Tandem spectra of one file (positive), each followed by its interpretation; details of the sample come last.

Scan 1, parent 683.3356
86.0602: 279 C4H8NO+; 114.0551: 20; 127.0867: 106; 129.1024: 43 C6H13N2O+; 142.0500: 38; 143.0816: 122 C6H11N2O2+
147.0762: 34; 155.0816: 107; 171.0765: 613 C7H11N2O3+; 183.0762: 34; 211.1073: 46 C10H15N2O3+; 260.1241: 565 C10H18N3O5+
268.1293: 107; 286.1405: 27; 325.1501: 25; 357.1771: 999; 381.1769: 48; 396.2274: 31
414.1983: 47; 438.1988: 25; 527.2463: 893; 683.3378: 29 precursor
-> Tentative composition C29H47N8O11+. Retention time: 1.6 min.

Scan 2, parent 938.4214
86.0602: 441 C4H8NO+; 91.9122: 42; 114.0557: 36; 127.0868: 232; 141.1025: 144 C7H13N2O+; 142.0505: 53 C6H8NO3+
143.0815: 279 C6H11N2O2+; 155.0813: 291; 169.0969: 203 C8H13N2O2+; 171.0767: 999 C7H11N2O3+; 173.0930: 59 C7H13N2O3+; 183.0772: 140 C8H11N2O3+
211.1080: 168 C10H15N2O3+; 226.1185: 169 C10H16N3O3+; 254.1126: 33; 268.1292: 395 C12H18N3O4+; 282.1096: 36; 284.1248: 168
311.1729: 130; 315.1663: 296; 339.1320: 37; 339.1684: 124 C16H19N8O+; 341.1461: 53; 372.1898: 40
381.1776: 54; 384.1590: 33; 396.1893: 36; 408.2272: 45; 438.2013: 126; 454.1982: 34
485.2358: 292; 582.2889: 973; 606.2877: 39; 624.2692: 36; 752.3582: 737; 938.4231: 402 precursor
-> Tentative composition C39H60N11O16+. Retention time: 1.6 min.

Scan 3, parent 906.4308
86.0602: 300 C4H8NO+; 114.0553: 160 C5H8NO2+; 127.0868: 408; 142.0501: 136 C6H8NO3+; 143.0819: 91 C6H11N2O2+; 153.1023: 86 C8H13N2O+
155.0815: 379; 165.1022: 39; 169.0972: 189 C8H13N2O2+; 171.0766: 600 C7H11N2O3+; 181.0610: 114 C8H9N2O3+; 183.0765: 103 C8H11N2O3+
183.1127: 43 C9H15N2O2+; 211.1083: 255 C10H15N2O3+; 226.1186: 206 C10H16N3O3+; 228.1339: 37; 242.1140: 90; 244.1292: 464 C10H18N3O4+
250.1200: 48; 268.1291: 493 C12H18N3O4+; 301.1491: 119; 311.1714: 103; 325.1508: 75; 339.1662: 209
378.1767: 125; 396.1891: 162; 414.1991: 370; 493.2366: 156; 511.2514: 999; 535.2501: 39
568.2744: 75; 663.3027: 47; 681.3239: 177; 778.3740: 861; 835.3955: 45 C36H55N10O13+ (loss of C3H5NO); 906.4316: 519 precursor
-> Tentative composition C39H60N11O14+. Retention time: 1.5 min.

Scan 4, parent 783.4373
84.0809: 146 C5H10N+; 86.0602: 112 C4H8NO+; 86.0966: 128 C5H12N+; 101.0711: 83 C4H9N2O+; 101.1075: 48 C5H13N2+; 127.0866: 124
129.0658: 132 C5H9N2O2+; 129.1023: 238 C6H13N2O+; 130.0864: 80 C6H12NO2+; 141.0658: 60 C6H9N2O2+; 143.0816: 76 C6H11N2O2+; 143.1183: 35
147.1129: 170 C6H15N2O2+; 155.0816: 197; 169.1337: 169 C9H17N2O+; 171.0766: 261 C7H11N2O3+; 186.0877: 89 C7H12N3O3+; 197.1286: 180 C10H17N2O2+
200.1033: 95 C8H14N3O3+; 212.1034: 109 C9H14N3O3+; 226.1555: 264 C11H20N3O2+; 228.1337: 45 C10H18N3O3+; 229.1294: 124 C9H17N4O3+; 244.1658: 517 C11H22N3O3+
254.1504: 36 C12H20N3O3+; 257.1248: 157; 268.1305: 47; 268.1657: 93 C13H22N3O3+; 286.1394: 63 C12H20N3O5+; 301.1869: 259
325.1854: 45; 342.2151: 73; 396.2267: 47; 414.2350: 894; 485.2342: 88; 783.4367: 999 precursor
-> Tentative composition C34H59N10O11+. Retention time: 1.5 min.

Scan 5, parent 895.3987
86.0601: 115 C4H8NO+; 127.0866: 999; 139.0866: 77 C7H11N2O+; 143.0818: 50 C6H11N2O2+; 153.1021: 57 C8H13N2O+; 155.0816: 569
165.1024: 62 C9H13N2O+; 167.0820: 67; 171.0766: 195 C7H11N2O3+; 173.0922: 467 C7H13N2O3+; 181.0974: 139; 183.0765: 73
211.1085: 52; 222.1243: 76; 238.1189: 92; 245.0955: 117; 250.1186: 213; 268.1292: 172
270.1448: 575; 302.1164: 59; 325.1510: 71; 327.1662: 61; 351.1653: 62; 408.1874: 112
415.1659: 44; 448.2192: 50; 505.2409: 145; 507.2565: 66; 562.2612: 86; 569.2401: 79
571.2521: 75; 626.2605: 109; 677.3273: 64; 741.3253: 62; 831.4005: 287; 895.3988: 724 precursor
-> Tentatively CSCCC(NC(=O)C1CCCN1C(=O)CNC(=O)C1CC(O)CN1C(=O)C1CCCN1C(=O)CNC(=O)C1CC(O)CN1C(=O)C1CCCN1C(=O)CN)C(=O)NCC(=O)O or a related isomer (C38H58N10O13S, [M+H]+). Retention time: 1.5 min.

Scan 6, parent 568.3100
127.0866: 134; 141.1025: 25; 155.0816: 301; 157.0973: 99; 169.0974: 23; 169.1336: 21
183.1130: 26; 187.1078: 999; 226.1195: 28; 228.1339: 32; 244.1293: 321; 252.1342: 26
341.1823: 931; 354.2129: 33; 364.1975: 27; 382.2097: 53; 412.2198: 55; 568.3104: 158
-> Low-mass fragments fit 157.0973 C7H13N2O2+. Retention time: 1.5 min.

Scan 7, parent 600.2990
86.0602: 342 C4H8NO+; 86.0965: 85 C5H12N+; 127.0869: 37; 143.0819: 134 C6H11N2O2+; 143.1178: 56 C7H15N2O+; 155.0818: 54
171.0766: 612 C7H11N2O3+; 171.1131: 21; 185.0925: 30; 188.1028: 117 C7H14N3O3+; 189.0871: 999 C7H13N2O4+; 214.1187: 55 C9H16N3O3+
217.1190: 21; 228.0984: 24; 242.1138: 396; 260.1239: 79 C10H18N3O5+; 271.1402: 31; 284.1587: 40
299.1353: 130; 384.2244: 211; 412.2200: 242; 430.1933: 483 C17H28N5O8+; 472.2406: 30
-> C25H42N7O10+; most likely C25H41N7O10 as [M+H]+. No structure assigned. Retention time: 1.5 min.

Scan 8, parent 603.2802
127.0866: 91; 155.0816: 175; 159.1129: 39; 166.0533: 139 C5H12NO3S+; 167.0821: 27; 199.1077: 149 C9H15N2O3+
245.0959: 26; 252.1351: 20; 256.1291: 39; 263.1060: 565; 320.1274: 189; 353.1824: 52
417.1804: 999 C17H29N4O6S+
-> C25H43N6O9S+; most likely C25H42N6O9S as [M+H]+. No structure assigned. Retention time: 1.5 min.

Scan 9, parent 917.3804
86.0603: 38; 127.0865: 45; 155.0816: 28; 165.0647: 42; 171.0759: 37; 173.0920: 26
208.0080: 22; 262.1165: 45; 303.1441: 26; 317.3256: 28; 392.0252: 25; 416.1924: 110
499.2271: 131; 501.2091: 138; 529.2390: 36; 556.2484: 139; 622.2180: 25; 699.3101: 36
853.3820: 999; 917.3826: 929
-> Tentatively CSCCC(NC(=O)C1CCCN1C(=O)CNC(=O)C1CC(O)CN1C(=O)C1CCCN1C(=O)CNC(=O)C1CC(O)CN1C(=O)C1CCCN1C(=O)CN)C(=O)NCC(=O)O or a related isomer (C38H58N10O13S, [M+Na]+). Another ion of the same compound would help confirm this. Retention time: 1.6 min.

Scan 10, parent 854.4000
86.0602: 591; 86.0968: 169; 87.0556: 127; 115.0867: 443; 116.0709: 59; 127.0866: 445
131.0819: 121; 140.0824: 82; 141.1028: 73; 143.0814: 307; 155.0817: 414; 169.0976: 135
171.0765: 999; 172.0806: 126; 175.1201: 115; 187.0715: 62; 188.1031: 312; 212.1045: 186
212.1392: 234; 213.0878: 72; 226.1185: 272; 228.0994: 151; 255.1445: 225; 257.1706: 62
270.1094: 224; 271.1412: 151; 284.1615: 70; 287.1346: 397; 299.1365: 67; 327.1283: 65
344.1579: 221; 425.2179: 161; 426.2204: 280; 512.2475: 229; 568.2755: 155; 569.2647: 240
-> Low-mass fragments fit 171.0765 C7H11N2O3+, 143.0814 C6H11N2O2+, 141.1028 C7H13N2O+, 116.0709 C5H10NO2+, 115.0867 C5H11N2O+, 87.0556 C3H7N2O+, 86.0968 C5H12N+, 86.0602 C4H8NO+. Retention time: 1.6 min.

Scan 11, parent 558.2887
86.0601: 305 C4H8NO+; 86.0965: 232 C5H12N+; 101.0710: 111 C4H9N2O+; 112.1120: 26; 127.0864: 36; 129.0658: 196 C5H9N2O2+
141.0658: 61 C6H9N2O2+; 143.0815: 35; 143.1180: 69 C7H15N2O+; 146.0925: 63 C5H12N3O2+; 155.0815: 228; 169.1336: 340 C9H17N2O+
171.0766: 29; 171.1128: 73 C8H15N2O2+; 182.0925: 34; 186.0874: 102 C7H12N3O3+; 188.1402: 24; 189.0870: 999 C7H13N2O4+
197.1284: 413 C10H17N2O2+; 200.1029: 123 C8H14N3O3+; 212.1031: 94 C9H14N3O3+; 228.1342: 76 C10H18N3O3+; 229.1296: 134 C9H17N4O3+; 242.1497: 32
254.1497: 82 C12H20N3O3+; 257.1243: 327; 268.1654: 284 C13H22N3O3+; 271.1762: 79 C12H23N4O3+; 299.1709: 130; 302.1738: 27
324.2025: 63; 325.1867: 203; 327.1664: 27; 342.2138: 713; 352.1973: 43; 370.2088: 483
-> C23H40N7O9+; most likely C23H39N7O9 as [M+H]+. No structure assigned. Retention time: 1.5 min.

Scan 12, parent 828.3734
102.0550: 62 C4H8NO2+; 115.0867: 260 C5H11N2O+; 127.0506: 87 C5H7N2O2+; 127.0867: 391; 145.0609: 78 C5H9N2O3+; 155.0816: 453
169.1337: 999 C9H17N2O+; 187.0719: 134; 197.1282: 236 C10H17N2O2+; 213.1232: 153 C10H17N2O3+; 217.1188: 393; 224.1033: 220 C10H14N3O3+
241.1184: 93 C11H17N2O4+; 252.0973: 134 C11H14N3O4+; 254.1501: 194 C12H20N3O3+; 256.1292: 301 C11H18N3O4+; 270.1074: 121; 274.1399: 221
284.0874: 84 C11H14N3O6+; 323.1702: 106; 335.1351: 57; 341.1838: 76; 369.1755: 109; 383.1934: 108
413.1668: 65; 452.2112: 72; 470.2623: 246; 480.2094: 103; 509.2352: 65; 527.2485: 60
537.2316: 165; 555.2424: 203; 594.2513: 73; 612.2649: 146; 642.3066: 63; 828.3763: 442 precursor
-> Tentative composition C34H54N9O15+. Retention time: 1.6 min.

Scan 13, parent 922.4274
86.0602: 299 C4H8NO+; 114.0548: 142 C5H8NO2+; 127.0868: 373; 139.0861: 33; 141.1023: 102 C7H13N2O+; 142.0497: 152 C6H8NO3+
143.0815: 115 C6H11N2O2+; 145.0603: 44 C5H9N2O3+; 155.0816: 345; 169.0970: 120 C8H13N2O2+; 171.0765: 470 C7H11N2O3+; 181.0608: 82 C8H9N2O3+
183.0773: 142 C8H11N2O3+; 211.1077: 218 C10H15N2O3+; 224.1030: 105 C10H14N3O3+; 226.1187: 99 C10H16N3O3+; 240.0992: 34; 242.1135: 72 C10H16N3O4+
244.1290: 392 C10H18N3O4+; 268.1290: 473 C12H18N3O4+; 301.1502: 99; 325.1498: 74; 339.1666: 99; 365.1832: 75
366.1790: 38; 394.1717: 170; 412.1829: 75; 414.1987: 304; 493.2434: 36; 509.2364: 89
511.2514: 999; 568.2738: 86; 679.3084: 42; 681.3166: 136; 778.3745: 614; 922.4313: 319 precursor
-> C39H60N11O15+; most likely C39H59N11O15 as [M+H]+. No structure assigned. Retention time: 1.5 min.
Possible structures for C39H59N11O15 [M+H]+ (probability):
- CC(NC(=O)C1CCCN1C(=O)CNC(=O)C1CC(O)CN1C(=O)C1CCCN1C(=O)CNC(=O)C1CC(O)CN1C(=O)C1CCCN1C(=O)CNC(=O)C(N)CO)C(=O)NCC(=O)O (in silico) (10%)
- not listed (90%)

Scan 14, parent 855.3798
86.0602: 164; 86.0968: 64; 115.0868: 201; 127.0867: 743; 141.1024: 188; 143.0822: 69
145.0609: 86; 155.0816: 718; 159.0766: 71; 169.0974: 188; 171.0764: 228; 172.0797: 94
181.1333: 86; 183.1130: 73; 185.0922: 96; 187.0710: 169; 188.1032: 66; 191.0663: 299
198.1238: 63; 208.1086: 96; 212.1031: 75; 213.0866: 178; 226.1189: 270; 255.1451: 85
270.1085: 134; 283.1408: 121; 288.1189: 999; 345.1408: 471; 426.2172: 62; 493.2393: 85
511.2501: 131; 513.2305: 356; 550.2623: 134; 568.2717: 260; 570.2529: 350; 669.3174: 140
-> Low-mass fragments fit 171.0764 C7H11N2O3+, 169.0974 C8H13N2O2+, 159.0766 C6H11N2O3+, 145.0609 C5H9N2O3+, 141.1024 C7H13N2O+, 115.0868 C5H11N2O+, 86.0968 C5H12N+, 86.0602 C4H8NO+. Retention time: 1.6 min.

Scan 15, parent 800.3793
86.0602: 254 C4H8NO+; 86.0966: 731 C5H12N+; 114.0550: 77 C5H8NO2+; 127.0866: 999; 139.0503: 102 C6H7N2O2+; 143.0817: 132 C6H11N2O2+
155.0815: 591; 157.1334: 86 C8H17N2O+; 171.0765: 443 C7H11N2O3+; 183.1490: 84 C10H19N2O+; 185.1283: 170 C9H17N2O2+; 187.0713: 72 C7H11N2O4+
199.0717: 77; 211.1076: 143 C10H15N2O3+; 226.1187: 74 C10H16N3O3+; 242.1506: 121 C11H20N3O3+; 254.1132: 69 C11H16N3O4+; 268.1292: 184
268.1656: 63 C13H22N3O3+; 272.1244: 82; 274.1048: 60; 285.1545: 67; 300.1187: 295 C12H18N3O6+; 311.2079: 63
325.1505: 77; 369.1768: 69; 387.1506: 103; 397.1735: 143; 454.1913: 173; 462.1829: 284
541.2250: 81; 559.2363: 817; 598.2471: 70; 616.2578: 448; 638.3159: 185; 800.3764: 402 precursor
-> C33H54N9O14+; most likely C33H53N9O14 as [M+H]+. No structure assigned. Class: Polypeptides. Retention time: 1.5 min.

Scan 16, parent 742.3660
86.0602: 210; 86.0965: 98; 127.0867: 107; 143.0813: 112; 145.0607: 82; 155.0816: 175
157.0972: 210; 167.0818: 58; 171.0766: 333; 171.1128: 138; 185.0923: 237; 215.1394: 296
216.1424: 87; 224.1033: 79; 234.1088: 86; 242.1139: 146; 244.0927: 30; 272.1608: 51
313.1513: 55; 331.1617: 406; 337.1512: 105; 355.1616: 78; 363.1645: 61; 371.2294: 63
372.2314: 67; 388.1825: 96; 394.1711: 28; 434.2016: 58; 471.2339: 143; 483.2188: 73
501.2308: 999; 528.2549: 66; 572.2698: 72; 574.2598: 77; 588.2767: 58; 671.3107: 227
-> Low-mass fragments fit 171.0766 C7H11N2O3+, 167.0818 C8H11N2O2+, 157.0972 C7H13N2O2+, 145.0607 C5H9N2O3+, 143.0813 C6H11N2O2+, 86.0965 C5H12N+, 86.0602 C4H8NO+. Retention time: 1.6 min.

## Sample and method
Species: Bacillus
Acquired on: Q Exactive
Preparation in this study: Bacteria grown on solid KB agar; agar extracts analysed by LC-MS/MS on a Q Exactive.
Strain: FZB42
Time: 48 h
Title: Pseud Bac interaction
Tags: Bacterial interactions
Repository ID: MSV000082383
